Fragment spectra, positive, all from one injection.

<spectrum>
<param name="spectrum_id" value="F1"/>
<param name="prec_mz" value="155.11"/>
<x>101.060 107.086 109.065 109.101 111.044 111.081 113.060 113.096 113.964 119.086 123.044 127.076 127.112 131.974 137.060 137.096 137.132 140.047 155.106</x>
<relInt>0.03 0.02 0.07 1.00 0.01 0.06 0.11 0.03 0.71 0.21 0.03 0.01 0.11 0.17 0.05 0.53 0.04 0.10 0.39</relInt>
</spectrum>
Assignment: Unknown. tR 3.0 min.

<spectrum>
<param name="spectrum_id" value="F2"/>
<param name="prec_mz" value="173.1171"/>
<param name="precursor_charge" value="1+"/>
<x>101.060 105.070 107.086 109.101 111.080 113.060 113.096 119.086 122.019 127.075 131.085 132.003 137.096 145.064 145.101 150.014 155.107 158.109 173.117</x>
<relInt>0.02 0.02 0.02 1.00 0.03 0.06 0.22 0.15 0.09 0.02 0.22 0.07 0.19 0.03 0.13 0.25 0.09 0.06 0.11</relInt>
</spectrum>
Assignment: Low-mass fragments fit 155.107 C9H15O2+, 113.096 C7H13O+, 113.060 C6H9O2+, 109.101 C8H13+. tR 2.9 min.

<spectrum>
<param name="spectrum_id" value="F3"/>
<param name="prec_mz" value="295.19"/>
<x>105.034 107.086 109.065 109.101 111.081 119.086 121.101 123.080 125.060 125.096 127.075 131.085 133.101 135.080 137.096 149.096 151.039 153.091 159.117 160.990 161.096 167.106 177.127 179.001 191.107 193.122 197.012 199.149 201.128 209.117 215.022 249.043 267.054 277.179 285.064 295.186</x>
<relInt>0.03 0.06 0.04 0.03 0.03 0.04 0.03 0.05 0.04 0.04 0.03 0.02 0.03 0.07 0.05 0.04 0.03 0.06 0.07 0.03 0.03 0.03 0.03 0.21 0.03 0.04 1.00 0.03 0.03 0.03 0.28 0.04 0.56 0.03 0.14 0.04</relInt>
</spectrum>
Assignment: Low-mass fragments fit 159.117 C12H15+, 153.091 C9H13O2+, 135.080 C9H11O+, 123.080 C8H11O+, 107.086 C8H11+. tR 2.8 min.

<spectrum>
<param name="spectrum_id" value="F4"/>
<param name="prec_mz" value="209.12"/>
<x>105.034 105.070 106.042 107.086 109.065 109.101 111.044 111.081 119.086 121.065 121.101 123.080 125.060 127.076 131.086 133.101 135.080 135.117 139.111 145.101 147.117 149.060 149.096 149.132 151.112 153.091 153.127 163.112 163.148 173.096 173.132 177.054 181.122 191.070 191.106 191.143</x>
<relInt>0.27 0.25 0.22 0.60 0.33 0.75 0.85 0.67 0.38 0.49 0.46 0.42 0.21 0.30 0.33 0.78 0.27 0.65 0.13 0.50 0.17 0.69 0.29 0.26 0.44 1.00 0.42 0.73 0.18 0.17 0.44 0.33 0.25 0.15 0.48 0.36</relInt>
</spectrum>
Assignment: Unassigned. tR 3.0 min.

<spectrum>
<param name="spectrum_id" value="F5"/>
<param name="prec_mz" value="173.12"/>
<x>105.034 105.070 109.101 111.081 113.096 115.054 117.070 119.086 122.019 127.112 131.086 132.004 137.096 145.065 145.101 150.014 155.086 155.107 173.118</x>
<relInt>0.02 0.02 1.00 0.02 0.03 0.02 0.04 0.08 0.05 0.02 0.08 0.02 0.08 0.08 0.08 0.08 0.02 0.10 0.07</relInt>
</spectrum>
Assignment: Low-mass fragments fit 145.101 C11H13+, 131.086 C10H11+, 119.086 C9H11+. tR 2.8 min.

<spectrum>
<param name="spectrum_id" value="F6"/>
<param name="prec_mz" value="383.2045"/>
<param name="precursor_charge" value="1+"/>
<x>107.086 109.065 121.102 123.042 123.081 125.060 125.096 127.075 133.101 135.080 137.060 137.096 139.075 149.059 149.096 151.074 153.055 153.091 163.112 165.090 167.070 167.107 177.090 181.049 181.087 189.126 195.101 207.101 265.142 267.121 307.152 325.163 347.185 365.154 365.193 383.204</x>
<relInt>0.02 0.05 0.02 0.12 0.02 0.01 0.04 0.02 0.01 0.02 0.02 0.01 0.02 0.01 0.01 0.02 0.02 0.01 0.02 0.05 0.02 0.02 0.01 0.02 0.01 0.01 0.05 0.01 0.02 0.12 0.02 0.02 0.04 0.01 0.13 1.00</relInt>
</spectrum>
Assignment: Low-mass fragments fit 167.107 C10H15O2+, 163.112 C11H15O+, 153.091 C9H13O2+, 149.096 C10H13O+, 137.096 C9H13O+, 135.080 C9H11O+, 133.101 C10H13+, 127.075 C7H11O2+, 125.096 C8H13O+, 125.060 C7H9O2+, 123.081 C8H11O+, 107.086 C8H11+. tR 3.0 min.

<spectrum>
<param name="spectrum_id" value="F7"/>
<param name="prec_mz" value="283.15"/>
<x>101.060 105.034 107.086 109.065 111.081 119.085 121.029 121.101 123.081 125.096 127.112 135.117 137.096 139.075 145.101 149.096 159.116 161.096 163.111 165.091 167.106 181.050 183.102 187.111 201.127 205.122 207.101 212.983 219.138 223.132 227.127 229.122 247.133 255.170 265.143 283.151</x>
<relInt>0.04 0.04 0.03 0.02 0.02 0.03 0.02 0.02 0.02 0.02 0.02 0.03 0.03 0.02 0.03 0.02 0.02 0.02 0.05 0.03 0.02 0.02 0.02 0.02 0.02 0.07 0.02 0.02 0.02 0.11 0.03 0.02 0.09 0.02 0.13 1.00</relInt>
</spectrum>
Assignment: Low-mass fragments fit 159.116 C12H15+, 145.101 C11H13+, 127.112 C8H15O+, 125.096 C8H13O+, 119.085 C9H11+, 107.086 C8H11+, 101.060 C5H9O2+. tR 2.8 min.

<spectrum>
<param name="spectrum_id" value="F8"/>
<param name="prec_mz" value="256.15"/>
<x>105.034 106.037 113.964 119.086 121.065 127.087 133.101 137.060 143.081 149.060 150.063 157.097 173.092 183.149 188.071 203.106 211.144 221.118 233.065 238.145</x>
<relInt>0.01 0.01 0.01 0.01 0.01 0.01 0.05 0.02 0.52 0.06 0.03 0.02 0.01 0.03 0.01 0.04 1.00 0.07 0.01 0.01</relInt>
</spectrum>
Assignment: Unknown. tR 2.9 min.

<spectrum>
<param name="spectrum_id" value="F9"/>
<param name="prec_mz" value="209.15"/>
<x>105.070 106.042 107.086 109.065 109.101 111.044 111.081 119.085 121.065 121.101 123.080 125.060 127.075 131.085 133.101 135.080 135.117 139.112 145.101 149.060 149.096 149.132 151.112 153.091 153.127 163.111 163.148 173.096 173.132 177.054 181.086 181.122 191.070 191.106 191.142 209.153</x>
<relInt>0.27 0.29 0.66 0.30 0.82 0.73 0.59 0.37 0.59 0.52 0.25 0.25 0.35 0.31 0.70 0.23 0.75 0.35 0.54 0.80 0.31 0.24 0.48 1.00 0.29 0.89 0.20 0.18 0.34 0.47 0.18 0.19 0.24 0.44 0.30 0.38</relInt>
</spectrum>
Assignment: Low-mass fragments fit 163.111 C11H15O+, 153.127 C10H17O+. tR 3.0 min.

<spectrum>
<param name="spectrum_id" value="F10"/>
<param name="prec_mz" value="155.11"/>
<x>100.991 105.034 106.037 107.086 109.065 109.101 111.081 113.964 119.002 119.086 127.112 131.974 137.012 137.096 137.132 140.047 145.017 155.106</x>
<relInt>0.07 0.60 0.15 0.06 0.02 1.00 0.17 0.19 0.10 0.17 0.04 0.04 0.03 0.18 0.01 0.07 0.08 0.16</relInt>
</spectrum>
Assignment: Not annotated. tR 2.8 min.

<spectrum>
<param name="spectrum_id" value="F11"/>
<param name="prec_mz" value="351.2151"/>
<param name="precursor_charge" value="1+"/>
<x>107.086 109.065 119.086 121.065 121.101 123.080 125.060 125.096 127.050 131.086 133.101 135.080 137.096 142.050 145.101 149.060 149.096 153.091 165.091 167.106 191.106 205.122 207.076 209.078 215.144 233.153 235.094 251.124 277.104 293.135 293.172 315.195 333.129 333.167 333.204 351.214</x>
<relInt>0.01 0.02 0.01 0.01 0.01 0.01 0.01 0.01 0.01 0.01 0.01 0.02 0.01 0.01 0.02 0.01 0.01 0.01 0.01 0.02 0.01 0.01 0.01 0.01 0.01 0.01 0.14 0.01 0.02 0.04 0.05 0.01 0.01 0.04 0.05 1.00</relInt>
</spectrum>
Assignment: Low-mass fragments fit 149.096 C10H13O+, 145.101 C11H13+, 142.050 C6H8NO3+, 135.080 C9H11O+, 125.096 C8H13O+, 125.060 C7H9O2+, 123.080 C8H11O+, 121.065 C8H9O+, 119.086 C9H11+, 109.065 C7H9O+, 107.086 C8H11+. tR 2.9 min.

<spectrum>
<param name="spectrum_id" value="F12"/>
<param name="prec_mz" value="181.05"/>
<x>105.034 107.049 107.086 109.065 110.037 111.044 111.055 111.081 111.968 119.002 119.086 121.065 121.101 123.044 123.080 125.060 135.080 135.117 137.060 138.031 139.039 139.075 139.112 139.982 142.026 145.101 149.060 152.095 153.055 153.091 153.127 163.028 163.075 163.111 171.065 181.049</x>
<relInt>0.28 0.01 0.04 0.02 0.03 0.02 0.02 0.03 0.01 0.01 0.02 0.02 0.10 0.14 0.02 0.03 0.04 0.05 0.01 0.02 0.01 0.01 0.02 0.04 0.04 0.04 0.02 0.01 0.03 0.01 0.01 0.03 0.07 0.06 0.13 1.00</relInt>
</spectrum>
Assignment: Low-mass fragments fit 153.055 C8H9O3+, 125.060 C7H9O2+, 123.044 C7H7O2+, 121.065 C8H9O+, 111.055 C5H7N2O+, 111.044 C6H7O2+, 109.065 C7H9O+. tR 2.8 min.

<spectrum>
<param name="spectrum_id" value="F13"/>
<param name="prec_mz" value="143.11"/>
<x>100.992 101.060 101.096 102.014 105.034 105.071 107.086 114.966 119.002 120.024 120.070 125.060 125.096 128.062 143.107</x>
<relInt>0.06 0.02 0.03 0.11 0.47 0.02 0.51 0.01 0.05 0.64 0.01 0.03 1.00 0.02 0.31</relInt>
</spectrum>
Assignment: No confident match or formula. tR 2.8 min.

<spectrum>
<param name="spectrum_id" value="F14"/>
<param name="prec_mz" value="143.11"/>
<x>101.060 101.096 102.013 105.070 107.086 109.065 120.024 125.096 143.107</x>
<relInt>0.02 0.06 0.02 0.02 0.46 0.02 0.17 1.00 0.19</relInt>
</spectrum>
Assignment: No annotation. tR 2.9 min.

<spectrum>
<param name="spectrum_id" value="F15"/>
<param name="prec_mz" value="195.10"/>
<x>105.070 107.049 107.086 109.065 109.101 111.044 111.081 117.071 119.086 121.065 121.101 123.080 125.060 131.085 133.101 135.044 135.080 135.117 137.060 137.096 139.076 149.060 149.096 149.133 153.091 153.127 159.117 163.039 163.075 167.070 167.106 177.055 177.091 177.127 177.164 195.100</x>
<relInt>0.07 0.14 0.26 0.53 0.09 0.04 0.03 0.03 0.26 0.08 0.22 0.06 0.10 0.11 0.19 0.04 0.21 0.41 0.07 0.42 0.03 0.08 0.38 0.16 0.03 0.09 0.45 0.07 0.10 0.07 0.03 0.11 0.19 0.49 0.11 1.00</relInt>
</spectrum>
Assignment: Low-mass fragments fit 149.096 C10H13O+, 139.076 C8H11O2+, 137.096 C9H13O+, 137.060 C8H9O2+, 135.117 C10H15+, 135.080 C9H11O+, 133.101 C10H13+, 131.085 C10H11+, 125.060 C7H9O2+, 123.080 C8H11O+, 121.065 C8H9O+, 119.086 C9H11+, 111.081 C7H11O+, 111.044 C6H7O2+, 109.101 C8H13+, 109.065 C7H9O+, 107.086 C8H11+, 107.049 C7H7O+, 105.070 C8H9+. tR 2.9 min.

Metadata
Organisms in the study include: Homo sapiens, Felis catus
MS platform: qExactive
Study design: Swab samples from skin, mouth, stool, fermented foods and household surfaces were collected from people who ferment foods at home, to study the chemical ecology of home food fermentation. Samples were analysed by untargeted LC-MS/MS within 48 hours of collection.
Preparation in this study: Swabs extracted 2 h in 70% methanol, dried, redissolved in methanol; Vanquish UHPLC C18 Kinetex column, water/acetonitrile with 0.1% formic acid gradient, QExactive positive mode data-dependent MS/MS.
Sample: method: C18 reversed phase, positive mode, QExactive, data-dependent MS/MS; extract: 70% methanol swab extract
Title: Fermentation Festival Samples GNPS
Accession: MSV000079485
